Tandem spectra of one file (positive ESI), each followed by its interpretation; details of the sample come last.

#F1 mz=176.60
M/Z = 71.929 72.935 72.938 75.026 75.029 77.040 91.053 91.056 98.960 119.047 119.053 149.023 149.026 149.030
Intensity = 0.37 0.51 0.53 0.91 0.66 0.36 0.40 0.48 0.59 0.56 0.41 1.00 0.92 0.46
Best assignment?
Reads as inorganic or metal-containing ion. This scan alone may not settle the call. (p = 0.78). Eluted at 654 s.

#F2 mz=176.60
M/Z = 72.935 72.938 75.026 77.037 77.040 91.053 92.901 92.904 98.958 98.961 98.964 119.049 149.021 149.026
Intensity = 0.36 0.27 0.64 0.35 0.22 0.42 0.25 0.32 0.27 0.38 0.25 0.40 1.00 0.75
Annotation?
No formula scored well. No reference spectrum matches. Eluted at 662 s.

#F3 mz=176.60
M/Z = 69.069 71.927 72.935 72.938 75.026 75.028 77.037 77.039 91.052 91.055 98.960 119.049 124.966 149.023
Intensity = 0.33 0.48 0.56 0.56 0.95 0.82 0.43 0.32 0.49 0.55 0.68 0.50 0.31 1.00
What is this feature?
No formula scored well. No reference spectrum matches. Eluted at 667 s.

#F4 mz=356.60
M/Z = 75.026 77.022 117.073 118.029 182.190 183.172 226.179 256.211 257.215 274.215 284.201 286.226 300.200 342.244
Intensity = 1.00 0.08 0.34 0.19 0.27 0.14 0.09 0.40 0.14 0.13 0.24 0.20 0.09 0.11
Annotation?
No formula scored well. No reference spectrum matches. Eluted at 667 s.

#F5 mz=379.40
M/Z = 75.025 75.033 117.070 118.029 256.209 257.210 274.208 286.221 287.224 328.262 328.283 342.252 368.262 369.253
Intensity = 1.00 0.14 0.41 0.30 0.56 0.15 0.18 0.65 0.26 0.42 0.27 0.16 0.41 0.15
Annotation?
Fragments with one fitting formula: 117.070 C9H9+. No formula scored well. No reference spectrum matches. Eluted at 660 s.

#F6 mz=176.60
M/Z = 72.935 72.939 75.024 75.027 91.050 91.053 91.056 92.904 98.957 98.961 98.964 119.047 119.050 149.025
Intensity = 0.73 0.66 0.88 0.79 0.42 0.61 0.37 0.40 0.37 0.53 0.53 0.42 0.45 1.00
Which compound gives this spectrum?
Reads as inorganic or metal-containing ion. This scan alone may not settle the call. (p = 0.78). Eluted at 654 s.

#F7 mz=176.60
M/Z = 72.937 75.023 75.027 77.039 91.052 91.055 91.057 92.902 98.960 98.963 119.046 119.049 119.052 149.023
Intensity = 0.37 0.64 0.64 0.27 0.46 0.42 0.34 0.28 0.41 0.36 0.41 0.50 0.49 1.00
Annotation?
No formula scored well. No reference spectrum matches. Eluted at 668 s.

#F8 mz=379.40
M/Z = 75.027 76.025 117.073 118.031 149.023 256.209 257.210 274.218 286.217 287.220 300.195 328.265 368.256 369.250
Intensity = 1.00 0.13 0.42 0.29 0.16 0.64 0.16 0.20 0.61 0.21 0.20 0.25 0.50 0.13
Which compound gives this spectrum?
No formula scored well. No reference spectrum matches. Eluted at 668 s.

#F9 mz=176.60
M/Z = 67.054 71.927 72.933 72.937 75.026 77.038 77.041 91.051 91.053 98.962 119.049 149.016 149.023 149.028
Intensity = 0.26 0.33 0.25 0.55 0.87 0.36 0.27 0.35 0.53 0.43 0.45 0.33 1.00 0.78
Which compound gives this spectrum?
No formula scored well. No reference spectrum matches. Eluted at 655 s.

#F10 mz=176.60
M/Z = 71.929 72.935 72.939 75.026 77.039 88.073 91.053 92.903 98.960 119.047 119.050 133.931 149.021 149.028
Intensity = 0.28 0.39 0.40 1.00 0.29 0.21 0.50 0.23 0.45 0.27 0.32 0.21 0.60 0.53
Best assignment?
No formula scored well. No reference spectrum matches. Eluted at 670 s.

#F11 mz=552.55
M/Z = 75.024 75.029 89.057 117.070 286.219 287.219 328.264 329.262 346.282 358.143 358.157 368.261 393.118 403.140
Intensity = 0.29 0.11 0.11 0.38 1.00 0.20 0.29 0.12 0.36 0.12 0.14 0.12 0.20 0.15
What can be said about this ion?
Fragments with one fitting formula: 117.070 C9H9+. No formula scored well. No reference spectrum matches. Eluted at 656 s.

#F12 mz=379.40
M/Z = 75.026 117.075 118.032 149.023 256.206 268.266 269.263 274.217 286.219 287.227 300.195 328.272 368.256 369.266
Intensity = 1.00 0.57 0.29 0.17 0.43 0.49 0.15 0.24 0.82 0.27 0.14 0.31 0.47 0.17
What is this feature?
No formula scored well. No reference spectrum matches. Eluted at 656 s.

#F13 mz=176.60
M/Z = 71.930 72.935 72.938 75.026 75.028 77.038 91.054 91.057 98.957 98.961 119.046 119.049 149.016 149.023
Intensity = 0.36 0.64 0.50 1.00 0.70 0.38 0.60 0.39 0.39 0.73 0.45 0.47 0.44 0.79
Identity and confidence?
No formula scored well. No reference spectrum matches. Eluted at 663 s.

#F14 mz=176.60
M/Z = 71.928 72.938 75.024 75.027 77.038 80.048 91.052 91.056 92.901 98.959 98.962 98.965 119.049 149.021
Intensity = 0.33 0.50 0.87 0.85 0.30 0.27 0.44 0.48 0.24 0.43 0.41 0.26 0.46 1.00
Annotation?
Reads as inorganic or metal-containing ion. This scan alone may not settle the call. (p = 0.78). Eluted at 653 s.

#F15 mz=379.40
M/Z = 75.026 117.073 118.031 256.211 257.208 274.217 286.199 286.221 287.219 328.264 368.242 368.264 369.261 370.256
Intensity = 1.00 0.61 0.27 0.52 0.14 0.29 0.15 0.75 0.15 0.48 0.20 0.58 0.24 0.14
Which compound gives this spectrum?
No formula scored well. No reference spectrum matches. Eluted at 675 s.

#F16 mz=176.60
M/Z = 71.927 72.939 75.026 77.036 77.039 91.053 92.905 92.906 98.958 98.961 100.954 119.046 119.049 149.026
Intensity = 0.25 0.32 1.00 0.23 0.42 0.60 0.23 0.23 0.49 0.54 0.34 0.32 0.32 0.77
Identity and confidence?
No formula scored well. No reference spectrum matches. Eluted at 674 s.

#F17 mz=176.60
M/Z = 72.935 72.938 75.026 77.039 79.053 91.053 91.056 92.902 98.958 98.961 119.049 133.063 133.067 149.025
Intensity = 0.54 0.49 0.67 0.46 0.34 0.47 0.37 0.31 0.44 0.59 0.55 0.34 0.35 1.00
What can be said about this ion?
No formula scored well. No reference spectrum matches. Eluted at 659 s.

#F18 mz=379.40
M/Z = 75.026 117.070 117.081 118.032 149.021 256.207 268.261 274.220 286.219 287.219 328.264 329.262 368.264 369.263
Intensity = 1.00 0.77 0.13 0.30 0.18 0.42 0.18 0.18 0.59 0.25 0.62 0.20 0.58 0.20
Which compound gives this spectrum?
Fragments with one fitting formula: 117.070 C9H9+. No formula scored well. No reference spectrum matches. Eluted at 657 s.

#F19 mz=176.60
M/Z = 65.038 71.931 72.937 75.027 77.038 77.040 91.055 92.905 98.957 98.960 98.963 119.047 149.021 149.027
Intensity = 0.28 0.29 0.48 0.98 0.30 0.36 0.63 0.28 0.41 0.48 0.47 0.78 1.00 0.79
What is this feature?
Reads as inorganic or metal-containing ion. This scan alone may not settle the call. (p = 0.78). Eluted at 651 s.

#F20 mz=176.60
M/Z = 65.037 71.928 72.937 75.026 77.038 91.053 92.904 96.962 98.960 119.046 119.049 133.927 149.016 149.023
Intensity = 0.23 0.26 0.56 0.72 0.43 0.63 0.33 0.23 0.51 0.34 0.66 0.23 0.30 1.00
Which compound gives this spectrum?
No formula scored well. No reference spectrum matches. Eluted at 667 s.

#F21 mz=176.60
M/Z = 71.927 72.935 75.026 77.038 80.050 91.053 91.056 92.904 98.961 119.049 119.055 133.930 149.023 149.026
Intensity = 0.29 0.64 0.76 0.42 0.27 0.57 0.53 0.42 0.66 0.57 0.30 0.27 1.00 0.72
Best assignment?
Reads as inorganic or metal-containing ion. This scan alone may not settle the call. (p = 0.78). Eluted at 652 s.

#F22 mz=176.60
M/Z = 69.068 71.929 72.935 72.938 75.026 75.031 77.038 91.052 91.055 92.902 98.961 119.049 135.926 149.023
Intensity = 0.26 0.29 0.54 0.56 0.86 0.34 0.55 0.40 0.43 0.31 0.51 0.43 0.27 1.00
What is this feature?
No formula scored well. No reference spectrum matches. Eluted at 666 s.

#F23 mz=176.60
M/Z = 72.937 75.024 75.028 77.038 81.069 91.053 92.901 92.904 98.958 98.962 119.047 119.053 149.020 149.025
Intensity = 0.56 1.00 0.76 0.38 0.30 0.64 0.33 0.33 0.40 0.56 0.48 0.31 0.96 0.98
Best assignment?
No formula scored well. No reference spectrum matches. Eluted at 671 s.

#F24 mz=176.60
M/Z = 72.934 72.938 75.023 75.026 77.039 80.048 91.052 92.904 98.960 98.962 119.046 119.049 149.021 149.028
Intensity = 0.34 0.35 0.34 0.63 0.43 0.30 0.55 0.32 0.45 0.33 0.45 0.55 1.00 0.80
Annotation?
Reads as inorganic or metal-containing ion. This scan alone may not settle the call. (p = 0.78). Eluted at 650 s.

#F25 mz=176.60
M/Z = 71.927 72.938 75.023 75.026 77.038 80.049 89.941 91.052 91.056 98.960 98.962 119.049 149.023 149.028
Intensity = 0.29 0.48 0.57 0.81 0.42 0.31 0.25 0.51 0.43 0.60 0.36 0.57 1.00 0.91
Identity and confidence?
No formula scored well. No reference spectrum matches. Eluted at 658 s.

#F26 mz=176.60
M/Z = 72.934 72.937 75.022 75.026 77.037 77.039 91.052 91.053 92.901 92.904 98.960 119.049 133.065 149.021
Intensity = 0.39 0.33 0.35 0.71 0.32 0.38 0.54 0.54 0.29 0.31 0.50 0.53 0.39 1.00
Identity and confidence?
No formula scored well. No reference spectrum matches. Eluted at 660 s.

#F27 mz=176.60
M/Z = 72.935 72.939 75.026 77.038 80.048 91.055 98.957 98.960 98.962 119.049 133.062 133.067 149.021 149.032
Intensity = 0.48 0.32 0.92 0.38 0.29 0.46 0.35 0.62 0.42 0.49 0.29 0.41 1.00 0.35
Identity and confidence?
No formula scored well. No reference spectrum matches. Eluted at 661 s.

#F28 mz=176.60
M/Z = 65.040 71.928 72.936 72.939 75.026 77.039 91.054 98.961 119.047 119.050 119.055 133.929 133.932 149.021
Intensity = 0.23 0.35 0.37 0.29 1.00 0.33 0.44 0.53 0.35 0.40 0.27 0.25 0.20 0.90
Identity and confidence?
No formula scored well. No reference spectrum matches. Eluted at 673 s.

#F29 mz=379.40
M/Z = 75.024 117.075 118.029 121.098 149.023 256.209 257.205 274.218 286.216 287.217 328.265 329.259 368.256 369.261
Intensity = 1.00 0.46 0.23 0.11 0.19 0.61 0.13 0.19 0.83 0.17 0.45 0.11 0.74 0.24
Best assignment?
No formula scored well. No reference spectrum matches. Eluted at 667 s.

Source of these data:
Source given for the study: Water
Method: in-house method, reversed-phase LC-HRMS
Material: drinking water passive sampler extract
Keywords: Network
